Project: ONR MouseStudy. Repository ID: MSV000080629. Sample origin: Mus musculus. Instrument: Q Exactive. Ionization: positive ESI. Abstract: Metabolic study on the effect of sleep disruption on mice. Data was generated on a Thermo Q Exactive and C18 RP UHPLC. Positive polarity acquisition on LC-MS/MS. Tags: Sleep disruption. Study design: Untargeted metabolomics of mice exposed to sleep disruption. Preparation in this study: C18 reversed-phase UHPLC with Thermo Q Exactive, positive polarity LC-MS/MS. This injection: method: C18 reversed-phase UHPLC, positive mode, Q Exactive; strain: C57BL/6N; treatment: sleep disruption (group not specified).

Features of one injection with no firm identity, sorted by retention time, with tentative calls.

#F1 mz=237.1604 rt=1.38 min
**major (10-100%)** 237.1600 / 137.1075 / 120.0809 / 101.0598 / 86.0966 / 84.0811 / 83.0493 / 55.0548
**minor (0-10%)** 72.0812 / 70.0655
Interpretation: Best ion formula, uncertain: C13H21N2O2+.
Annotated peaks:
- 55.0548 = C4H7+ (loss of C9H14N2O2)
- 70.0655 = C4H8N+ (loss of C9H13NO2)
- 72.0812 = C4H10N+ (loss of C9H11NO2)
- 83.0493 = C5H7O+ (loss of C8H14N2O)
- 84.0811 = C5H10N+ (loss of C8H11NO2)
- 86.0966 = C5H12N+ (loss of C8H9NO2)
- 101.0598 = C5H9O2+ (loss of C8H12N2)
- 120.0809 = C8H10N+ (loss of C5H11NO2)
- 137.1075 = C8H13N2+ (loss of C5H8O2)
- 237.1600 = C13H21N2O2+ precursor

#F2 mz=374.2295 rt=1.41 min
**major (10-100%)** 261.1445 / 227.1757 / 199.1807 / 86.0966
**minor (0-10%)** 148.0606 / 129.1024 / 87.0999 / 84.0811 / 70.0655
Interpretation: [M+H]+ of C17H31N3O6; a weak lead is Ile-Ile-Glu, CCC(C)C(N)C(=O)NC(C(=O)NC(CCC(=O)O)C(=O)O)C(C)CC or something close to it.
Chance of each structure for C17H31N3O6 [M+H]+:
- Ile-Ile-Glu, CCC(C)C(N)C(=O)NC(C(=O)NC(CCC(=O)O)C(=O)O)C(C)CC: 17%
- Leu-Leu-Glu, CC(C)CC(N)C(=O)NC(CC(C)C)C(=O)NC(CCC(=O)O)C(=O)O: 10%
- Ile-Leu-Glu, CCC(C)C(N)C(=O)NC(CC(C)C)C(=O)NC(CCC(=O)O)C(=O)O: 7%
- Leu-Ile-Glu, CCC(C)C(NC(=O)C(N)CC(C)C)C(=O)NC(CCC(=O)O)C(=O)O: 5%
- none of these: 61%
Annotated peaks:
- 70.0655 = C4H8N+
- 84.0811 = C5H10N+
- 86.0966 = C5H12N+
- 129.1024 = C6H13N2O+
- 148.0606 = C5H10NO4+
- 199.1807 = C11H23N2O+ (loss of C6H9NO5)
- 227.1757 = C12H23N2O2+ (loss of C5H9NO4)
- 261.1445 = C11H21N2O5+ (loss of C6H11NO)

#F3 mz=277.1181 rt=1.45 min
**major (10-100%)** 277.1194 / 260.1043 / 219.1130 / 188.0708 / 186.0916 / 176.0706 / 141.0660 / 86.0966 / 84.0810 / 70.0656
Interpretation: Ion C14H17N2O4+, likely [M+H]+ of C14H16N2O4; structure open. A better scan would help confirm this.
Annotated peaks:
- 70.0656 = C4H8N+
- 84.0810 = C5H10N+ (loss of C9H7NO4)
- 86.0966 = C5H12N+ (loss of C9H5NO4)
- 141.0660 = C6H9N2O2+ (loss of C8H8O2)
- 176.0706 = C10H10NO2+ (loss of C4H7NO2)
- 186.0916 = C12H12NO+ (loss of C2H5NO3)
- 188.0708 = C11H10NO2+ (loss of C3H7NO2)
- 219.1130 = C12H15N2O2+ (loss of C2H2O2)
- 277.1194 = C14H17N2O4+ precursor

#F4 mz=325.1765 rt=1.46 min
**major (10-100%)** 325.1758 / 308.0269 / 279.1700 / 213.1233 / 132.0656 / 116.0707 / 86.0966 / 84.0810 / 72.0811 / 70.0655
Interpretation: Best ion formula, uncertain: C16H25N2O5+. This spectrum alone may not be enough to confirm it.
Annotated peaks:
- 70.0655 = C4H8N+
- 72.0811 = C4H10N+
- 84.0810 = C5H10N+
- 86.0966 = C5H12N+
- 116.0707 = C5H10NO2+
- 132.0656 = C5H10NO3+ (loss of C11H15NO2)
- 213.1233 = C10H17N2O3+ (loss of C6H8O2)
- 279.1700 = C15H23N2O3+ (loss of CH2O2)
- 325.1758 = C16H25N2O5+ precursor

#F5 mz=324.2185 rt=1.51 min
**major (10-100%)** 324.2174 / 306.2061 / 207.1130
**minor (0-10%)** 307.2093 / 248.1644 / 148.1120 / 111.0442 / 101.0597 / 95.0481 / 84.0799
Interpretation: Ion C18H30NO4+, likely [M+H]+ of C18H29NO4; structure open.
Annotated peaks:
- 84.0799 = C5H10N+
- 95.0481 = C6H7O+
- 101.0597 = C5H9O2+
- 111.0442 = C6H7O2+
- 148.1120 = C10H14N+ (loss of C8H16O4)
- 248.1644 = C15H22NO2+ (loss of C3H8O2)
- 306.2061 = C18H28NO3+ (loss of H2O)
- 324.2174 = C18H30NO4+ precursor

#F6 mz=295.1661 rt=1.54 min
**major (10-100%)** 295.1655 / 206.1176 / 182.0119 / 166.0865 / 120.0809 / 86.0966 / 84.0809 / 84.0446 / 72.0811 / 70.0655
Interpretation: [M+H]+ of C15H22N2O4; a weak lead is H-Leu-Tyr-OH, CC(C)CC(N)C(=O)NC(Cc1ccc(O)cc1)C(=O)O or something close to it. Class: Carboxylic acids and derivatives. A better scan would help confirm this.
Chance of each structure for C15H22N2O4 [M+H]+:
- 2-(6-aminohexanoylamino)-3-(4-hydroxyphenyl)propanoic acid, NCCCCCC(=O)NC(Cc1ccc(O)cc1)C(=O)O: 29%
- H-Leu-Tyr-OH, CC(C)CC(N)C(=O)NC(Cc1ccc(O)cc1)C(=O)O: 18%
- Ile-Tyr, CCC(C)C(N)C(=O)NC(Cc1ccc(O)cc1)C(=O)O: 9%
- H-Tyr-Ile-OH, CCC(C)C(NC(=O)C(N)Cc1ccc(O)cc1)C(=O)O: 4%
- none of these: 40%
Annotated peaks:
- 70.0655 = C4H8N+
- 72.0811 = C4H10N+
- 84.0446 = C4H6NO+
- 84.0809 = C5H10N+
- 86.0966 = C5H12N+
- 120.0809 = C8H10N+ (loss of C7H13NO4)
- 166.0865 = C9H12NO2+ (loss of C6H11NO2)
- 206.1176 = C12H16NO2+ (loss of C3H7NO2)
- 295.1655 = C15H23N2O4+ precursor

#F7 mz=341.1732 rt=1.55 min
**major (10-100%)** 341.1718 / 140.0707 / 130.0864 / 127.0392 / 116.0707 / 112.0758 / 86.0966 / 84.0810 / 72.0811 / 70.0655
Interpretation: By mass alone: 116.0707 C5H10NO2+, 86.0966 C5H12N+, 84.0810 C5H10N+, 72.0811 C4H10N+, 70.0655 C4H8N+. Often a marker: 86.0966 (leucine or isoleucine immonium), 84.0810 (lysine or pipecolate immonium), 70.0655 (proline immonium); isomers are possible. Candidate ion formulas, none certain: C16H26ClN4O2+, score 0.14. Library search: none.

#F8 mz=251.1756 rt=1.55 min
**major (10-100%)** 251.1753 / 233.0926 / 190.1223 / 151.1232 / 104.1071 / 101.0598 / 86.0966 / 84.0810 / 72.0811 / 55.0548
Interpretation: Best ion formula, uncertain: C14H23N2O2+.
Annotated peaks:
- 55.0548 = C4H7+ (loss of C10H16N2O2)
- 72.0811 = C4H10N+ (loss of C10H13NO2)
- 84.0810 = C5H10N+ (loss of C9H13NO2)
- 86.0966 = C5H12N+ (loss of C9H11NO2)
- 101.0598 = C5H9O2+ (loss of C9H14N2)
- 104.1071 = C5H14NO+ (loss of C9H9NO)
- 151.1232 = C9H15N2+ (loss of C5H8O2)
- 190.1223 = C12H16NO+ (loss of C2H7NO)
- 251.1753 = C14H23N2O2+ precursor

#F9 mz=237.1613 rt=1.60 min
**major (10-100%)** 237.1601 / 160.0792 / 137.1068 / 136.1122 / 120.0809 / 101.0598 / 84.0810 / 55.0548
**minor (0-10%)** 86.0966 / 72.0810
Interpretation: Best ion formula, uncertain: C13H21N2O2+. A better scan would help confirm this.
Annotated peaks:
- 55.0548 = C4H7+ (loss of C9H14N2O2)
- 72.0810 = C4H10N+ (loss of C9H11NO2)
- 84.0810 = C5H10N+ (loss of C8H11NO2)
- 86.0966 = C5H12N+ (loss of C8H9NO2)
- 101.0598 = C5H9O2+ (loss of C8H12N2)
- 120.0809 = C8H10N+ (loss of C5H11NO2)
- 136.1122 = C9H14N+ (loss of C4H7NO2)
- 137.1068 = C8H13N2+ (loss of C5H8O2)
- 237.1601 = C13H21N2O2+ precursor

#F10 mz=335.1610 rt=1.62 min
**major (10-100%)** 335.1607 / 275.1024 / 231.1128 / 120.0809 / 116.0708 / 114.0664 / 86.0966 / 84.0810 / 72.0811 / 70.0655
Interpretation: Best ion formula, uncertain: C17H23N2O5+.
Annotated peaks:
- 70.0655 = C4H8N+
- 72.0811 = C4H10N+
- 84.0810 = C5H10N+
- 86.0966 = C5H12N+
- 116.0708 = C5H10NO2+
- 120.0809 = C8H10N+
- 231.1128 = C13H15N2O2+ (loss of C4H8O3)
- 275.1024 = C14H15N2O4+ (loss of C3H8O)
- 335.1607 = C17H23N2O5+ precursor

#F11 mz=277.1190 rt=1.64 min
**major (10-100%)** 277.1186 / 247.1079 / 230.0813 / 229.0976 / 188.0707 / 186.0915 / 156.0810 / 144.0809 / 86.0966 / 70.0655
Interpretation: Ion C14H17N2O4+, likely [M+H]+ of C14H16N2O4; structure open.
Annotated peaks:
- 70.0655 = C4H8N+
- 86.0966 = C5H12N+ (loss of C9H5NO4)
- 144.0809 = C10H10N+ (loss of C4H7NO4)
- 156.0810 = C11H10N+ (loss of C3H7NO4)
- 186.0915 = C12H12NO+ (loss of C2H5NO3)
- 188.0707 = C11H10NO2+ (loss of C3H7NO2)
- 229.0976 = C13H13N2O2+ (loss of CH4O2)
- 230.0813 = C13H12NO3+ (loss of CH5NO)
- 247.1079 = C13H15N2O3+ (loss of CH2O)
- 277.1186 = C14H17N2O4+ precursor

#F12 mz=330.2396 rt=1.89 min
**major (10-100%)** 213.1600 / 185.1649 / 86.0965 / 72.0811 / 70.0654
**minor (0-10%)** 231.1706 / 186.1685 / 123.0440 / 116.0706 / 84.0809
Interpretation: Ion C16H32N3O4+, likely [M+H]+ of C16H31N3O4; structure open.
Chance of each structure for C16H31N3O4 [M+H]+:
- Leu-Val-Val, CC(C)CC(N)C(=O)NC(C(=O)NC(C(=O)O)C(C)C)C(C)C: 11%
- Ile-Val-Val, CCC(C)C(N)C(=O)NC(C(=O)NC(C(=O)O)C(C)C)C(C)C: 5%
- Val-Ile-Val, CCC(C)C(NC(=O)C(N)C(C)C)C(=O)NC(C(=O)O)C(C)C: 5%
- Val-Leu-Val, CC(C)CC(NC(=O)C(N)C(C)C)C(=O)NC(C(=O)O)C(C)C: 3%
- none of these: 76%
Annotated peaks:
- 70.0654 = C4H8N+
- 72.0811 = C4H10N+
- 84.0809 = C5H10N+
- 86.0965 = C5H12N+
- 116.0706 = C5H10NO2+
- 123.0440 = C7H7O2+
- 185.1649 = C10H21N2O+ (loss of C6H11NO3)
- 213.1600 = C11H21N2O2+ (loss of C5H11NO2)
- 231.1706 = C11H23N2O3+ (loss of C5H9NO)

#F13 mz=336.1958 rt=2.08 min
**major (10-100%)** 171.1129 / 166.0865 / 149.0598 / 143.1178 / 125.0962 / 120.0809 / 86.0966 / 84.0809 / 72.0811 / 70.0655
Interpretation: By mass alone: 120.0809 C8H10N+, 86.0966 C5H12N+, 84.0809 C5H10N+, 72.0811 C4H10N+, 70.0655 C4H8N+. Often a marker: 120.0809 (phenylalanine immonium), 86.0966 (leucine or isoleucine immonium), 84.0809 (lysine or pipecolate immonium); isomers are possible. Formula: undetermined. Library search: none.

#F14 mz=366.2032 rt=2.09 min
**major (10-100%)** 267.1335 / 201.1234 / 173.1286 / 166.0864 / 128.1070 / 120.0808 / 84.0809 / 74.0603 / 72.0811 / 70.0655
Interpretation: [M+H]+ of C18H27N3O5; a weak lead is Thr-Val-Phe, CC(C)C(NC(=O)C(N)C(C)O)C(=O)NC(Cc1ccccc1)C(=O)O or something close to it. Class: Polypeptides.
Chance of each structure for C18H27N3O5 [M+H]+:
- Val-Thr-Phe, CC(C)C(N)C(=O)NC(C(=O)NC(Cc1ccccc1)C(=O)O)C(C)O: 26%
- Thr-Val-Phe, CC(C)C(NC(=O)C(N)C(C)O)C(=O)NC(Cc1ccccc1)C(=O)O: 8%
- none of these: 66%
Annotated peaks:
- 70.0655 = C4H8N+
- 72.0811 = C4H10N+
- 74.0603 = C3H8NO+
- 84.0809 = C5H10N+
- 120.0808 = C8H10N+
- 128.1070 = C7H14NO+
- 166.0864 = C9H12NO2+
- 173.1286 = C8H17N2O2+ (loss of C10H11NO3)
- 201.1234 = C9H17N2O3+ (loss of C9H11NO2)
- 267.1335 = C13H19N2O4+ (loss of C5H9NO)

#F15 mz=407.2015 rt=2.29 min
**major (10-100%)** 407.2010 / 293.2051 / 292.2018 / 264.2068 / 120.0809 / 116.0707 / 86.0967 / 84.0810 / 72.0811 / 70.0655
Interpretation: Best ion formula, uncertain: C16H28N6NaO5+. This spectrum alone may not be enough to confirm it.
Annotated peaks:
- 70.0655 = C4H8N+
- 72.0811 = C4H10N+
- 84.0810 = C5H10N+
- 86.0967 = C5H12N+
- 116.0707 = C5H10NO2+
- 120.0809 = C8H10N+
- 264.2068 = C15H26N3O+ (loss of CH2N3NaO4)
- 292.2018 = C14H24N6O+•
- 407.2010 = C16H28N6NaO5+ precursor

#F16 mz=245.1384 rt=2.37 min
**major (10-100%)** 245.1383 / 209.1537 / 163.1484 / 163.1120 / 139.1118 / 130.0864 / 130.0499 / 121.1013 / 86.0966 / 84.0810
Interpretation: By mass alone: 86.0966 C5H12N+, 84.0810 C5H10N+. Often a marker: 86.0966 (leucine or isoleucine immonium), 84.0810 (lysine or pipecolate immonium); isomers are possible. Formula: undetermined. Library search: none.

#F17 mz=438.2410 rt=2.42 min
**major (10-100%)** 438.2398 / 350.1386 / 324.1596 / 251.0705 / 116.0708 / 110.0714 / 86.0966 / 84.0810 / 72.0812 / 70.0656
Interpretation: Ion C25H32N3O4+, likely [M+H]+ of C25H31N3O4; structure open. A better scan would help confirm this.
Chance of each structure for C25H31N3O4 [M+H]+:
- Lunarine, O=C1CCC23C=CC(=O)NCCCCNCCCNC(=O)C=Cc4ccc(c2c4)OC3C1: 15%
- Dicoumaroyl Spermidine, O=C(C=Cc1ccc(O)cc1)NCCCCNCCCNC(=O)C=Cc1ccc(O)cc1: 12%
- O=C1CCC23C=CC(=O)NCCCNCCCCNC(=O)C=Cc4ccc(c2c4)OC3C1: 3%
- none of these: 70%
Annotated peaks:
- 70.0656 = C4H8N+
- 72.0812 = C4H10N+
- 84.0810 = C5H10N+
- 86.0966 = C5H12N+
- 110.0714 = C5H8N3+
- 116.0708 = C5H10NO2+
- 251.0705 = C16H11O3+ (loss of C9H21N3O)
- 324.1596 = C20H22NO3+ (loss of C5H10N2O)
- 350.1386 = C21H20NO4+ (loss of C4H12N2)
- 438.2398 = C25H32N3O4+ precursor

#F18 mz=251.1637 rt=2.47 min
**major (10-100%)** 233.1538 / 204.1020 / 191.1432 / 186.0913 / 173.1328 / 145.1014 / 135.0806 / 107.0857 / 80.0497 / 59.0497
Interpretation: Mass differences fit H2O to 233.1538, C2H4O2 to 191.1432. By mass alone: 173.1328 C13H17+, 145.1014 C11H13+, 107.0857 C8H11+, 59.0497 C3H7O+. Formula: undetermined. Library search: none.

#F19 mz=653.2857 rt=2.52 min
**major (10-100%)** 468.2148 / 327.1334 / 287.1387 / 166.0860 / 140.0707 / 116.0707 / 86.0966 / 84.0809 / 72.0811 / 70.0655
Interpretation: By mass alone: 116.0707 C5H10NO2+, 86.0966 C5H12N+, 84.0809 C5H10N+, 72.0811 C4H10N+, 70.0655 C4H8N+. Often a marker: 86.0966 (leucine or isoleucine immonium), 84.0809 (lysine or pipecolate immonium), 70.0655 (proline immonium); isomers are possible. Formula: undetermined. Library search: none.

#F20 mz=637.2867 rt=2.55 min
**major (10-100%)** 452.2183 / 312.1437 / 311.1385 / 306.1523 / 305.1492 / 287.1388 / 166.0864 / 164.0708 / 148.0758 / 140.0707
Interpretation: Best ion formula, uncertain: C33H41N4O9+.
Annotated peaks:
- 140.0707 = C7H10NO2+
- 148.0758 = C9H10NO+
- 164.0708 = C9H10NO2+
- 166.0864 = C9H12NO2+
- 287.1388 = C16H19N2O3+
- 305.1492 = C16H21N2O4+
- 311.1385 = C18H19N2O3+
- 452.2183 = C25H30N3O5+ (loss of C8H11NO4)

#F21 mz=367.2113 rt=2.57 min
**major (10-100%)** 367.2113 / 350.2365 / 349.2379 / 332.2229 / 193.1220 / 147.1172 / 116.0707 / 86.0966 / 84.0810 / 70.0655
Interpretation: By mass alone: 147.1172 C11H15+, 116.0707 C5H10NO2+, 86.0966 C5H12N+, 84.0810 C5H10N+, 70.0655 C4H8N+. Often a marker: 86.0966 (leucine or isoleucine immonium), 84.0810 (lysine or pipecolate immonium), 70.0655 (proline immonium); isomers are possible. Formula: undetermined. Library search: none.

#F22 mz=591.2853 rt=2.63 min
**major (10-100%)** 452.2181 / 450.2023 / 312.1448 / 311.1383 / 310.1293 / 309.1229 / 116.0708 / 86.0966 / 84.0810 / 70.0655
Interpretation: By mass alone: 116.0708 C5H10NO2+, 86.0966 C5H12N+, 84.0810 C5H10N+, 70.0655 C4H8N+. Often a marker: 86.0966 (leucine or isoleucine immonium), 84.0810 (lysine or pipecolate immonium), 70.0655 (proline immonium); isomers are possible. Formula: undetermined. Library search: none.

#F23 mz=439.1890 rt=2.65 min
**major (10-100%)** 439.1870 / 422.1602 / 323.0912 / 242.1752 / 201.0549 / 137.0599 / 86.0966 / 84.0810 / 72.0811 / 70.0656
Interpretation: Best ion formula, uncertain: C24H27N2O6+. A better scan would help confirm this.
Annotated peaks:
- 70.0656 = C4H8N+
- 72.0811 = C4H10N+
- 84.0810 = C5H10N+
- 86.0966 = C5H12N+
- 137.0599 = C8H9O2+
- 201.0549 = C12H9O3+
- 323.0912 = C19H15O5+ (loss of C5H12N2O)
- 422.1602 = C24H24NO6+ (loss of NH3)
- 439.1870 = C24H27N2O6+ precursor

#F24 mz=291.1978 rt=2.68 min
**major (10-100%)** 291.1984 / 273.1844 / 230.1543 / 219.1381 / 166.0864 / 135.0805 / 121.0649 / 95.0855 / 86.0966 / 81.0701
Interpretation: By mass alone: 86.0966 C5H12N+, 81.0701 C6H9+. Often a marker: 86.0966 (leucine or isoleucine immonium); isomers are possible. Formula: undetermined. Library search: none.

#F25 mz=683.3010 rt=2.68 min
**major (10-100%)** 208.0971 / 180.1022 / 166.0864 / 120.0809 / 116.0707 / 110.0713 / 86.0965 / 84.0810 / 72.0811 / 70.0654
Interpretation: By mass alone: 120.0809 C8H10N+, 116.0707 C5H10NO2+, 86.0965 C5H12N+, 84.0810 C5H10N+, 72.0811 C4H10N+, 70.0654 C4H8N+. Often a marker: 120.0809 (phenylalanine immonium), 86.0965 (leucine or isoleucine immonium), 84.0810 (lysine or pipecolate immonium); isomers are possible. Formula: undetermined. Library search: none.

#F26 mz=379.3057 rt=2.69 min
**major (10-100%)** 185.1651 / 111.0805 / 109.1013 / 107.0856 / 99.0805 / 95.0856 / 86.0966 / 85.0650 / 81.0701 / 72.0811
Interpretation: By mass alone: 109.1013 C8H13+, 107.0856 C8H11+, 95.0856 C7H11+, 86.0966 C5H12N+, 81.0701 C6H9+, 72.0811 C4H10N+. Often a marker: 86.0966 (leucine or isoleucine immonium); isomers are possible. Candidate ion formulas, none certain: C21H39N4O2+, score 0.19. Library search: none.

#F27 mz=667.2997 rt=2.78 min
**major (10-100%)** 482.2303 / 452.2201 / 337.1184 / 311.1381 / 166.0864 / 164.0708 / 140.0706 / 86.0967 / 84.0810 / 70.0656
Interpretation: Best ion formula, uncertain: C34H43N4O10+. A better scan would help confirm this.
Chance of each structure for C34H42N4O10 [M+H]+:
- Cc1c(C=O)[nH]c(Cc2[nH]c3c(c2C)C(=O)C(C(=O)O)C3c2[nH]c(CC3NC(=O)C(C(O)CO)C3C)c(C)c2CCC(=O)O)c1CCO (in silico): 7%
- COC(=O)C1C(=O)C2=C(C)C(CC3NC(=O)C(C)=C3CCO)=NC2C1c1[nH]c(CC2NC(=O)C(C(O)CO)=C2C)c(C)c1CCC(=O)O: 3%
- none of these: 90%
Annotated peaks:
- 70.0656 = C4H8N+
- 84.0810 = C5H10N+
- 86.0967 = C5H12N+
- 140.0706 = C7H10NO2+
- 164.0708 = C9H10NO2+
- 166.0864 = C9H12NO2+
- 311.1381 = C18H19N2O3+
- 337.1184 = C19H17N2O4+

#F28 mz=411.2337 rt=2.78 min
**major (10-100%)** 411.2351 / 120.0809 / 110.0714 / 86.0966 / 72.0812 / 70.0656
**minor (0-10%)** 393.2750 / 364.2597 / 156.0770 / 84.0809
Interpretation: By mass alone: 120.0809 C8H10N+, 86.0966 C5H12N+, 84.0809 C5H10N+, 72.0812 C4H10N+, 70.0656 C4H8N+. Often a marker: 120.0809 (phenylalanine immonium), 86.0966 (leucine or isoleucine immonium), 84.0809 (lysine or pipecolate immonium); isomers are possible. Formula: undetermined. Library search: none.

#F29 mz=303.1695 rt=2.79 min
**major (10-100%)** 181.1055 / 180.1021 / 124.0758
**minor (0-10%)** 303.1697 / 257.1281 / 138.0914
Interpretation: Best ion formula, uncertain: C17H23N2O3+.
Annotated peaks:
- 124.0758 = C7H10NO+ (loss of C10H13NO2)
- 138.0914 = C8H12NO+ (loss of C9H11NO2)
- 180.1021 = C10H14NO2+ (loss of C7H9NO)
- 257.1281 = C15H17N2O2+ (loss of C2H6O)
- 303.1697 = C17H23N2O3+ precursor

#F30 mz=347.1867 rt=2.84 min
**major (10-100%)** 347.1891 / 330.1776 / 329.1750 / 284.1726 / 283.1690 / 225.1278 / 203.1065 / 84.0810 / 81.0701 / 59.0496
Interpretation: Mass differences fit H2O to 329.1750. By mass alone: 84.0810 C5H10N+, 81.0701 C6H9+, 59.0496 C3H7O+. Formula: undetermined. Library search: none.
